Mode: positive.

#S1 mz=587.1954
[163.0403 <242> [C9H7O3+]  389.1054 <208> [C14H22NaO11+ (C10H14O4 lost)]  405.1014 <999> [C14H22NaO12+ (C10H14O3 lost)]  407.1169 <203> [C14H24NaO12+ (C10H12O3 lost)]  433.0962 <331> [C15H22NaO13+ (C9H14O2 lost)]  449.0873 <223>  467.0941 <258>  501.1983 <216> [C23H33O12+ (CH3NaO3 lost)]  543.2061 <977> [C23H36NaO13+ (CO2 lost)]  544.2071 <331>  558.0190 <227>  569.1245 <402>  570.1321 <216>  587.1933 <784> [C24H36NaO15+ (precursor)]]
Interpretation: Best ion formula, uncertain: C24H36NaO15+. RT 3.6 min.

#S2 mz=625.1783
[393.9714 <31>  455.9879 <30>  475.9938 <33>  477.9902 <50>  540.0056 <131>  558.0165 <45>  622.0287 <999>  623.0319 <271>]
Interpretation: Composition C28H33O16+; not identified further. Some main peaks are unassigned, so the spectrum may be mixed. RT 3.6 min.

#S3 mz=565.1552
[295.0605 <239> [C17H11O5+]  307.0599 <269> [C18H11O5+]  325.0716 <588> [C18H13O6+]  337.0717 <546> [C19H13O6+]  349.0725 <261>  355.0823 <256> [C19H15O7+]  379.0815 <999>  380.0859 <222>  391.0819 <284>  397.0923 <404> [C21H17O8+ (C5H12O6 lost)]  403.0819 <270> [C23H15O7+ (C3H14O7 lost)]  409.0918 <302>  421.0916 <227> [C23H17O8+ (C3H12O6 lost)]  427.1022 <246> [C22H19O9+ (C4H10O5 lost)]]
Interpretation: Composition C26H29O14+; not identified further. Likely class: Flavonoids. RT 3.7 min.

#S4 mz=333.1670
[132.0461 <65>  164.0715 <54> [C9H10NO2+ (C6H11N5O lost)]  202.0985 <56> [C11H12N3O+ (C4H9N3O2 lost)]  230.0967 <44>  245.0919 <254> [C13H13N2O3+ (C2H8N4 lost)]  246.0980 <52>  259.1196 <670> [C13H15N4O2+ (C2H6N2O lost)]  260.1224 <119>  284.1150 <302> [C14H14N5O2+ (CH7NO lost)]  285.1166 <59>  291.1452 <999> [C14H19N4O3+ (CH2N2 lost)]  292.1484 <150>  302.1245 <243> [C14H16N5O3+ (CH5N lost)]  333.1699 <95> [C15H21N6O3+ (precursor)]]
Interpretation: C15H21N6O3+; most likely C15H20N6O3 as [M+H]+. No structure assigned. RT 3.7 min.

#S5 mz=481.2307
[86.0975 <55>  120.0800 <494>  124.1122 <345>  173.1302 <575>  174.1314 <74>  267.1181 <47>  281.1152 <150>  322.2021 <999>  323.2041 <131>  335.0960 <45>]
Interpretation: Composition C22H33N4O8+; not identified further. This scan alone may not settle the call. RT 3.7 min.

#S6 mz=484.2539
[93.0702 <80> [C7H9+]  120.0802 <82> [C8H10N+]  124.1124 <999> [C8H14N+]  125.1175 <98>  173.1287 <36>  322.2019 <958> [C18H28NO4+ (C6H10O5 lost)]  323.2057 <251>  324.2180 <249> [C18H30NO4+ (C6H8O5 lost)]  325.2179 <39>  468.2598 <140>  469.2565 <32>  484.2540 <795> [C24H38NO9+ (precursor)]]
Interpretation: C24H38NO9+; most likely C24H37NO9 as [M+H]+. No structure assigned. RT 3.7 min.

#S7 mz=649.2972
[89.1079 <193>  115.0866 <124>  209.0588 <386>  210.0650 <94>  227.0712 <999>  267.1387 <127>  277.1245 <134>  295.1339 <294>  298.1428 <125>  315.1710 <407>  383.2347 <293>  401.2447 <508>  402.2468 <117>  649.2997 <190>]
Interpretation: Fragments with one fitting formula: 115.0866 C5H11N2O+, 89.1079 C4H13N2+. RT 3.8 min.

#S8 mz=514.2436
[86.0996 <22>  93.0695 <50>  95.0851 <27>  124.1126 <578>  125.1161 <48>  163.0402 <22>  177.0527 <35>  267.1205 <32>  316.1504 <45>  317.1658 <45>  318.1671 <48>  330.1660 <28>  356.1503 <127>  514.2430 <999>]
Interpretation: Fragments with one fitting formula: 124.1126 C8H14N+, 93.0695 C7H9+. RT 3.8 min.

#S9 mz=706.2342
[84.0813 <375> [C5H10N+]  126.0929 <21>  144.1020 <116> [C7H14NO2+]  270.1339 <79> [C13H20NO5+]  287.0557 <629> [C15H11O6+]  288.0590 <117>  288.1448 <105> [C13H22NO6+]  289.1506 <19>  323.0547 <28> [C18H11O6+]  402.1777 <50> [C18H28NO9+]  420.1873 <307> [C18H30NO10+]  421.1900 <77>  574.1891 <22>  706.2343 <999> [C33H40NO16+ (precursor)]]
Interpretation: C33H40NO16+; most likely C33H39NO16 as [M+H]+. No structure assigned. RT 3.8 min.

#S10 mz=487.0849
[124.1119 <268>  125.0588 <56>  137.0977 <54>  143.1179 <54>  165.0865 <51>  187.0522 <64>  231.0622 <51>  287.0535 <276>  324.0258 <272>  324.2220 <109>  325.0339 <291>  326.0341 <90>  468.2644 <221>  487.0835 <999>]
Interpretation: Tentatively Hyperoside, O=c1c(OC2OC(CO)C(O)C(O)C2O)c(-c2ccc(O)c(O)c2)oc2cc(O)cc(O)c12 or a related isomer (C21H20O12, [M+Na]+). RT 3.9 min.

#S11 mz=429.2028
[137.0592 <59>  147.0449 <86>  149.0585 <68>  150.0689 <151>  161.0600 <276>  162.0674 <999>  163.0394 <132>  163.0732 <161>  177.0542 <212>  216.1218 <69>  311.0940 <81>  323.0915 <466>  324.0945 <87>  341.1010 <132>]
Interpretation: Unassigned. RT 4.0 min.

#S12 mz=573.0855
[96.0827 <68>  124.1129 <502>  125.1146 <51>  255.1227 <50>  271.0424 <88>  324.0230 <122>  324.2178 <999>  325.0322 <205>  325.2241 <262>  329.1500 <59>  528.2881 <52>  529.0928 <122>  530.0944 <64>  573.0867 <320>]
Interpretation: Composition C24H22NaO15+; not identified further. This scan alone may not settle the call. Some main peaks are unassigned, so the spectrum may be mixed. RT 4.0 min.

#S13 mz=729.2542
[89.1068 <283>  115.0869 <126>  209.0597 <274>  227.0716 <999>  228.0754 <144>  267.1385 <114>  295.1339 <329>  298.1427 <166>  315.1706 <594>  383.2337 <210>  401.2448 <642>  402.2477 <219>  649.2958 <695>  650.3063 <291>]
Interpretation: Mass differences fit SO3 to 649.2958. Fragments with one fitting formula: 115.0869 C5H11N2O+. RT 4.0 min.

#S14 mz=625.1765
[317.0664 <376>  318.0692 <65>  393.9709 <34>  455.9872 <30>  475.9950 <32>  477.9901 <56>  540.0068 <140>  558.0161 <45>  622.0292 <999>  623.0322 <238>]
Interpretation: Composition C28H33O16+; not identified further. Some main peaks are unassigned, so the spectrum may be mixed. RT 4.0 min.

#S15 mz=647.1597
[85.0287 <12> [C4H5O2+]  197.0772 <12>  209.0766 <20>  243.0854 <10>  309.1092 <21> [C17H18NaO4+]  317.0694 <18>  329.1559 <18>  331.1021 <264>  332.1086 <45>  338.0420 <54> [C18H10O7+•]  339.0482 <62> [C16H12NaO7+]  340.0497 <24>  501.1037 <41>  647.1585 <999> [C28H32NaO16+ (precursor)]]
Interpretation: Likely isorhamnetin-3-O-rutinoside, COc1cc(-c2oc3cc(O)cc(O)c3c(=O)c2OC2OC(COC3OC(C)C(O)C(O)C3O)C(O)C(O)C2O)ccc1O or a close isomer (C28H32O16, [M+Na]+). RT 4.0 min.

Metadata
Organism listed for the study: Homo sapiens
Acquired on: maXis
Preparation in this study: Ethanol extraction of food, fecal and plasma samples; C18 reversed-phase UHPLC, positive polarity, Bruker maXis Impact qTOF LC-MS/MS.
Sample: material: green.pepper; method: C18 RP-UHPLC, positive polarity, Bruker maXis Impact; extract: ethanol
Project: CIAO C18-LC-MS/MS Positive Polarity
